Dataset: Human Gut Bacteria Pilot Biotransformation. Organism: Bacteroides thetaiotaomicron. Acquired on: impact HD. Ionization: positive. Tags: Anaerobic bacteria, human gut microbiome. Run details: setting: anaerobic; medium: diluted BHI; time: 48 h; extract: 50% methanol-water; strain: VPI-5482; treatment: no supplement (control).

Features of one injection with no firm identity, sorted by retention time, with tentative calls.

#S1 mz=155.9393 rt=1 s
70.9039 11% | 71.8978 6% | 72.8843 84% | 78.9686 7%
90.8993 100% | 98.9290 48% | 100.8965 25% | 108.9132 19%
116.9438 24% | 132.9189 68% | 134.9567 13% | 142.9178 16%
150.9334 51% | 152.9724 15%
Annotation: Reads as inorganic or metal-containing ion. (p = 0.80)

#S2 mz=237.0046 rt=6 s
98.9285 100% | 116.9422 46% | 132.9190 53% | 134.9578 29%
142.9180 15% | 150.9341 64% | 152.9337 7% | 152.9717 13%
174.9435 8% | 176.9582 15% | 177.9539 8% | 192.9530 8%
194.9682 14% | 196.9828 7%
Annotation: Reads as inorganic or metal-containing ion. (p = 0.80)

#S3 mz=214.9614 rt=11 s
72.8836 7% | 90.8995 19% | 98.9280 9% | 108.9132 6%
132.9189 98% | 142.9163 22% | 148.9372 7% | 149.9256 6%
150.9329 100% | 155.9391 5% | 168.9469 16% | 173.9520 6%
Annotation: Reads as inorganic or metal-containing ion. (p = 0.80)

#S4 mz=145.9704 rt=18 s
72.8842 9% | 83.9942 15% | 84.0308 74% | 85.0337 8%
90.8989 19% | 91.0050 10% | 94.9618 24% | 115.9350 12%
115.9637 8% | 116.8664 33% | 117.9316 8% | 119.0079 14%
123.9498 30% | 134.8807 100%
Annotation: Reads as inorganic or metal-containing ion. (p = 0.80)

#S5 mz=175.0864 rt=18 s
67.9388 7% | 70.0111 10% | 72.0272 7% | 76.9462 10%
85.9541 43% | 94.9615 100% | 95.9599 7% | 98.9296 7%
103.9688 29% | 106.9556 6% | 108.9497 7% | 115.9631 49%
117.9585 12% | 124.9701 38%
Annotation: Reads as inorganic or metal-containing ion. (p = 0.80)

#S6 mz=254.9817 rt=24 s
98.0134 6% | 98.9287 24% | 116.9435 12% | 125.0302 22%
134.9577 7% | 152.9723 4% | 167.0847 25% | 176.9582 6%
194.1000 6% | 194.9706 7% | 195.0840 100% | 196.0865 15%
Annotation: Reads as inorganic or metal-containing ion. (p = 0.80)

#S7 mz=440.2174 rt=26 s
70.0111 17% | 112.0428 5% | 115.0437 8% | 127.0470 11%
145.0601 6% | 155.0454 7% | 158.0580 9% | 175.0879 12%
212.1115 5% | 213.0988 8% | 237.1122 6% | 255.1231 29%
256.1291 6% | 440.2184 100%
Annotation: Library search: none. No formula scored well.

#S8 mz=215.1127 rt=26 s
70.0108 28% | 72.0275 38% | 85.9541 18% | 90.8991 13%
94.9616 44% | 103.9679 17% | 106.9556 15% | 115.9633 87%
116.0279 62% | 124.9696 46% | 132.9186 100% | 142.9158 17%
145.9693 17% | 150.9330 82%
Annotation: Reads as inorganic or metal-containing ion. (p = 0.80)

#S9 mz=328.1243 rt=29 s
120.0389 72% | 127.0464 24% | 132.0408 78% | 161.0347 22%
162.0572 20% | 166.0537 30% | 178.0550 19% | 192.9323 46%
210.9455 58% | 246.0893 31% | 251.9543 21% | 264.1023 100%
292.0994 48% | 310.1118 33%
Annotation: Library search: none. No formula scored well. Losses from the precursor: H2O to 310.1118.

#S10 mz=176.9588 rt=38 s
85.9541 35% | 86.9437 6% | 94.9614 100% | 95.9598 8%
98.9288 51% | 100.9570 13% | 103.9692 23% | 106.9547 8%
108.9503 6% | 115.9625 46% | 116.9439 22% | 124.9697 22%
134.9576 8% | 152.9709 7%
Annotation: Reads as inorganic or metal-containing ion. (p = 0.80)

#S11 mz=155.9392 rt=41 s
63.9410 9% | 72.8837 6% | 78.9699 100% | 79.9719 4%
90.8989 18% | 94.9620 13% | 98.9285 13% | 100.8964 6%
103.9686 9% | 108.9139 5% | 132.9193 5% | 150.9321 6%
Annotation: Reads as inorganic or metal-containing ion. (p = 0.80)

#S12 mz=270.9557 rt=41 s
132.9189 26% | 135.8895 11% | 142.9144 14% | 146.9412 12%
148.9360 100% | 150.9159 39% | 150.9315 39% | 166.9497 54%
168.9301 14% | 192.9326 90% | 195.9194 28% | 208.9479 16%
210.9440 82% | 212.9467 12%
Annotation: Reads as inorganic or metal-containing ion. (p = 0.80)

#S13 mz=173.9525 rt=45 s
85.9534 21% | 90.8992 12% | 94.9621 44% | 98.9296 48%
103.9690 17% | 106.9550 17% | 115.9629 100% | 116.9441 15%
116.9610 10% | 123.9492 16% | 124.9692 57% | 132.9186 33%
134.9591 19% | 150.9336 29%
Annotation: Reads as inorganic or metal-containing ion. (p = 0.80)

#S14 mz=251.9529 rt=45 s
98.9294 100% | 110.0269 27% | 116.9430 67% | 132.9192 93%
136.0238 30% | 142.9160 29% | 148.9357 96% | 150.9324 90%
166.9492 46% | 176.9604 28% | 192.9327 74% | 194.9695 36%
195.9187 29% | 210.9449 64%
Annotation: Reads as inorganic or metal-containing ion. (p = 0.80)

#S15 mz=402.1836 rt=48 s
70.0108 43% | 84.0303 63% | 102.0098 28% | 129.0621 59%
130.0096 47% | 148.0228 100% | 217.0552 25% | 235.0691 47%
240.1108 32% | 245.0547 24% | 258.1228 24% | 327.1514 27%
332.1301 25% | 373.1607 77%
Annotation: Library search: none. No formula scored well. Losses from the precursor: C2H5NO2 to 327.1514.

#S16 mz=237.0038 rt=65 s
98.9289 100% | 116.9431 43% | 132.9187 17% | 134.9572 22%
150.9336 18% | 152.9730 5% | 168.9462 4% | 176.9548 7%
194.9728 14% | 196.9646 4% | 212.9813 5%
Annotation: Reads as inorganic or metal-containing ion. (p = 0.80)

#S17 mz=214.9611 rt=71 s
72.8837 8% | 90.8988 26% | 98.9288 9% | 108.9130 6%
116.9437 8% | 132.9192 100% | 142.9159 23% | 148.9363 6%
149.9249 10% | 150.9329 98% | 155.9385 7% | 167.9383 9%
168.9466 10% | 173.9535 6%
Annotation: Reads as inorganic or metal-containing ion. (p = 0.80)

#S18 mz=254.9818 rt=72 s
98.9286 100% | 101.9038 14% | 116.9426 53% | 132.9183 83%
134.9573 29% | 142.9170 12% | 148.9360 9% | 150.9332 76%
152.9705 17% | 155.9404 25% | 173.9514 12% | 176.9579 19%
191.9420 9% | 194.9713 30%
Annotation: Reads as inorganic or metal-containing ion. (p = 0.80)

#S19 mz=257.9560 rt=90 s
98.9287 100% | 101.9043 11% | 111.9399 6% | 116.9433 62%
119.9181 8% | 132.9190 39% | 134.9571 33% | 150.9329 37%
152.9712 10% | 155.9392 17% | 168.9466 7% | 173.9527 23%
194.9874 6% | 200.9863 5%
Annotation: Reads as inorganic or metal-containing ion. (p = 0.80)

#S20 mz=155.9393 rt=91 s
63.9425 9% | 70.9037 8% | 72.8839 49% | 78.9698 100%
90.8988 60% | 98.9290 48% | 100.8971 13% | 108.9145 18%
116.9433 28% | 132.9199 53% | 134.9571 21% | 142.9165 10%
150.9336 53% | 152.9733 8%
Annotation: Reads as inorganic or metal-containing ion. (p = 0.80)

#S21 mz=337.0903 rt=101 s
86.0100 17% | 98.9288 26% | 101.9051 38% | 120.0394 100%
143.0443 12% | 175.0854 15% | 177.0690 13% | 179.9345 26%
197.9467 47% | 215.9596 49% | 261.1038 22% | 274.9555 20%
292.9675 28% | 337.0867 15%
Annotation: Reads as metal adduct ion. (p = 0.54)

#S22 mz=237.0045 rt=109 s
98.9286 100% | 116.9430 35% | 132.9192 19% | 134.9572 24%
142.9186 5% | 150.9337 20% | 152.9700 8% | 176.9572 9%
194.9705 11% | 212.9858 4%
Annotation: Reads as inorganic or metal-containing ion. (p = 0.80)

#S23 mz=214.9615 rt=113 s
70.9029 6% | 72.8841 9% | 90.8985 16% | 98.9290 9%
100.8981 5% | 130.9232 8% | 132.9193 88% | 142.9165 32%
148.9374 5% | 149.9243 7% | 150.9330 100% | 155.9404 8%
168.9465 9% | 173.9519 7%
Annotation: Reads as inorganic or metal-containing ion. (p = 0.80)

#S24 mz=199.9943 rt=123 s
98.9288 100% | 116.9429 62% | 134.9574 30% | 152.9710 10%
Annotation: Reads as inorganic or metal-containing ion. (p = 0.80)

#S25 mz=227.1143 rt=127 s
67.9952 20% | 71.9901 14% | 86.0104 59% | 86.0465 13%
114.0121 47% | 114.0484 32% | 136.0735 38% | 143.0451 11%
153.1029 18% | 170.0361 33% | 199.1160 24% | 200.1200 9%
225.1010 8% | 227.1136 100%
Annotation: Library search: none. No formula scored well.

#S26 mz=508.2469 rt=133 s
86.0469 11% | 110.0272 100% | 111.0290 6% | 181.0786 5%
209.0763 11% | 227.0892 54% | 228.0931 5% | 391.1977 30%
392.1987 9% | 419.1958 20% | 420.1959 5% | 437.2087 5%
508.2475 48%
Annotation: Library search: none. Ranked ion formulas (unconfirmed): C23H39N3NaO6S+ 0.09.

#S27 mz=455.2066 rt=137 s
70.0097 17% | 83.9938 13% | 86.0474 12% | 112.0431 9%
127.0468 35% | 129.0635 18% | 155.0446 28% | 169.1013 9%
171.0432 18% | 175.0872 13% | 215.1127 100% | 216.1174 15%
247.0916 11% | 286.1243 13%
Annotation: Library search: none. No formula scored well.

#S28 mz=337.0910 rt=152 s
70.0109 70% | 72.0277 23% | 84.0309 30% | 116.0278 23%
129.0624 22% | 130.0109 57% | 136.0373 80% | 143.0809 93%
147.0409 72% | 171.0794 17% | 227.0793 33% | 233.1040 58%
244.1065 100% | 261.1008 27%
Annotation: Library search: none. No formula scored well.

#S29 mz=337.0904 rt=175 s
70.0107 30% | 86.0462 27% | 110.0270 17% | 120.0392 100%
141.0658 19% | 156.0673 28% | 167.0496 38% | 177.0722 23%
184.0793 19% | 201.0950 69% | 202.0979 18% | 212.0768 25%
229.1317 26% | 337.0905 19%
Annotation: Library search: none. No formula scored well.
